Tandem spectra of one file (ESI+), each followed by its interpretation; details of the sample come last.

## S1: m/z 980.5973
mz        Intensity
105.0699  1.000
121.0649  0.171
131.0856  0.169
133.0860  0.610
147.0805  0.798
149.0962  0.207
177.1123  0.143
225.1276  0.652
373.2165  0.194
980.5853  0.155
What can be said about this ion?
Small ions: 149.0962 C10H13O+, 131.0856 C10H11+, 121.0649 C8H9O+, 105.0699 C8H9+. No formula scored well. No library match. RT 10.1 min.

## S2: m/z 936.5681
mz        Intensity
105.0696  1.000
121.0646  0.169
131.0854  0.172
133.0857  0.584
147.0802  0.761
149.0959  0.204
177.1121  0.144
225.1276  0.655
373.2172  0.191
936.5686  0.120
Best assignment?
Small ions: 131.0854 C10H11+, 105.0696 C8H9+. No formula scored well. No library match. RT 10.1 min.

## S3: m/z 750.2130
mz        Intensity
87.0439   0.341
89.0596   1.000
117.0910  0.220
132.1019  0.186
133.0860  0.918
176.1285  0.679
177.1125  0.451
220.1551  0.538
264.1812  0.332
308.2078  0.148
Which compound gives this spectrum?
Small ions: 132.1019 C6H14NO2+, 117.0910 C6H13O2+, 89.0596 C4H9O2+, 87.0439 C4H7O2+. Possible markers: 89.0596 (polyethylene glycol unit). No formula scored well. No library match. RT 10.2 min.

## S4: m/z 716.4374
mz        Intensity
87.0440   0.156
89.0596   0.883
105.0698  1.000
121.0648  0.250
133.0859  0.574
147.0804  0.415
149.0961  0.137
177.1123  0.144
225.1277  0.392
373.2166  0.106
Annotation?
Ion formula probably C40H62NO10+. (p = 0.57). RT 10.2 min.
Peak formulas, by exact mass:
m/z 87.0440 C4H7O2+
m/z 105.0698 C8H9+
m/z 121.0648 C8H9O+
m/z 147.0804 C10H11O+
m/z 149.0961 C10H13O+
m/z 225.1277 C16H17O+
m/z 373.2166 C26H29O2+

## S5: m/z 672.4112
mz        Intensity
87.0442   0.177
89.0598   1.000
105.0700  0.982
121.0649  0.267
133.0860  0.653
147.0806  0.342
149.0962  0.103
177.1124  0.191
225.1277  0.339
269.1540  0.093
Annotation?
Ion formula probably C38H58NO9+. This scan alone may not settle the call. (p = 0.73). RT 10.2 min.
Peak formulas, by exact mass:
m/z 87.0442 C4H7O2+
m/z 105.0700 C8H9+
m/z 121.0649 C8H9O+
m/z 147.0806 C10H11O+
m/z 149.0962 C10H13O+
m/z 225.1277 C16H17O+
m/z 269.1540 C18H21O2+
Chance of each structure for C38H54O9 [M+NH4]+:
0.10 CC(OCCOCCOCCOCCOCCOCCOCCOCCOc1ccc(C(C)c2ccccc2)cc1)c1ccccc1 (in silico)
0.90 other

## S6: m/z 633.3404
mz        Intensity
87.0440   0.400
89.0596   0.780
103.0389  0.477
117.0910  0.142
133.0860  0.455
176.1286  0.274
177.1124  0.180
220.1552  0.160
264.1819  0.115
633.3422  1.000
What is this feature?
Ion formula probably C36H50NaO8+. Another ion of the same compound would help confirm this. (p = 0.76). RT 10.2 min.
Peak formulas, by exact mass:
m/z 87.0440 C4H7O2+
m/z 103.0389 C4H7O3+
m/z 117.0910 C6H13O2+
m/z 633.3422 C36H50NaO8+ (precursor)

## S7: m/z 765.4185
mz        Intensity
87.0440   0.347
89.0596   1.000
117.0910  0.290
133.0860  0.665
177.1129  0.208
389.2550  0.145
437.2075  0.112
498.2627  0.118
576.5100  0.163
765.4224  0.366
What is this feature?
Small ions: 117.0910 C6H13O2+, 89.0596 C4H9O2+, 87.0440 C4H7O2+. Possible markers: 89.0596 (polyethylene glycol unit). No formula scored well. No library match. RT 10.2 min.

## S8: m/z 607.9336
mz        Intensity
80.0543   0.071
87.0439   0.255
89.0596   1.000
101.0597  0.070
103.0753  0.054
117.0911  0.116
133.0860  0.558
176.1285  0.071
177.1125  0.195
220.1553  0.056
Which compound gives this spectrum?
Small ions: 117.0911 C6H13O2+, 103.0753 C5H11O2+, 101.0597 C5H9O2+, 89.0596 C4H9O2+, 87.0439 C4H7O2+. Possible markers: 89.0596 (polyethylene glycol unit). No formula scored well. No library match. RT 10.3 min.

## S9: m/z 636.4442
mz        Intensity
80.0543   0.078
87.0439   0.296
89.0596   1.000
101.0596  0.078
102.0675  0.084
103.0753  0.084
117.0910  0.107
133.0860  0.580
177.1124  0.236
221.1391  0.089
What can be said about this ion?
Small ions: 117.0910 C6H13O2+, 103.0753 C5H11O2+, 101.0596 C5H9O2+, 89.0596 C4H9O2+, 87.0439 C4H7O2+. Possible markers: 89.0596 (polyethylene glycol unit). Formula candidates: C31H62N3O10+ (83% of fragment height). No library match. RT 10.3 min.

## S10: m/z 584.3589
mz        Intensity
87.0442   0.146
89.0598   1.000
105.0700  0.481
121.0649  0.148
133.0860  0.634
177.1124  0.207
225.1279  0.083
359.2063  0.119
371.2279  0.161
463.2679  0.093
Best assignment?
Small ions: 121.0649 C8H9O+, 105.0700 C8H9+, 89.0598 C4H9O2+, 87.0442 C4H7O2+. Possible markers: 89.0598 (polyethylene glycol unit). No formula scored well. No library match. RT 10.3 min.

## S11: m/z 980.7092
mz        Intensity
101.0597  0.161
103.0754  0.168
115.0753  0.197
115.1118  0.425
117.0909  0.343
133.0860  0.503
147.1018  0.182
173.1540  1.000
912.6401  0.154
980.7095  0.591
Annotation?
Small ions: 173.1540 C10H21O2+, 147.1018 C7H15O3+, 117.0909 C6H13O2+, 115.1118 C7H15O+, 115.0753 C6H11O2+, 103.0754 C5H11O2+, 101.0597 C5H9O2+. No formula scored well. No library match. RT 10.3 min.

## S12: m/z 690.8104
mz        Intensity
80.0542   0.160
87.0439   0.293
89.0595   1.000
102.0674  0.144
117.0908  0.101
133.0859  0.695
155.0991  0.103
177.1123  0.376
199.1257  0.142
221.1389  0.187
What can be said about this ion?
Small ions: 89.0595 C4H9O2+, 87.0439 C4H7O2+. Possible markers: 89.0595 (polyethylene glycol unit). No formula scored well. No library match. RT 10.4 min.

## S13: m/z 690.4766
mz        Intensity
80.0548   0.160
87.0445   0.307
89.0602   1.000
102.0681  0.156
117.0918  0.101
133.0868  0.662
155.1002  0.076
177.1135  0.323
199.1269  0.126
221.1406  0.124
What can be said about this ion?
Small ions: 117.0918 C6H13O2+, 89.0602 C4H9O2+, 87.0445 C4H7O2+. Possible markers: 89.0602 (polyethylene glycol unit). No formula scored well. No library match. RT 10.4 min.

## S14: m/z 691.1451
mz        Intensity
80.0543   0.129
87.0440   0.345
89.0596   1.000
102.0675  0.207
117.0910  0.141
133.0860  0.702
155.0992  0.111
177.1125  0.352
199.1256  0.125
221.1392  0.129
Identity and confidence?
Small ions: 117.0910 C6H13O2+, 89.0596 C4H9O2+, 87.0440 C4H7O2+. Possible markers: 89.0596 (polyethylene glycol unit). No formula scored well. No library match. RT 10.4 min.

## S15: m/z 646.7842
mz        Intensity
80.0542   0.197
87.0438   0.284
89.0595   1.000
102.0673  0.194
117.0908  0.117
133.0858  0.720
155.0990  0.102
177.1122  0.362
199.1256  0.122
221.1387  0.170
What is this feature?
Small ions: 89.0595 C4H9O2+, 87.0438 C4H7O2+. Possible markers: 89.0595 (polyethylene glycol unit). No formula scored well. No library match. RT 10.4 min.

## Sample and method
Source: Escherichia coli
Mass spectrometer: Orbitrap ID-X
Preparation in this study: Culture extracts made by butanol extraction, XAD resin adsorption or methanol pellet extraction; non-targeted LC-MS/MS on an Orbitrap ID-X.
Sample: method: Orbitrap ID-X LC-MS/MS; extract: XAD resin
Study: Non-targeted LC-MS/MS of culture extract of heterologous lasso peptide production strains
Keywords: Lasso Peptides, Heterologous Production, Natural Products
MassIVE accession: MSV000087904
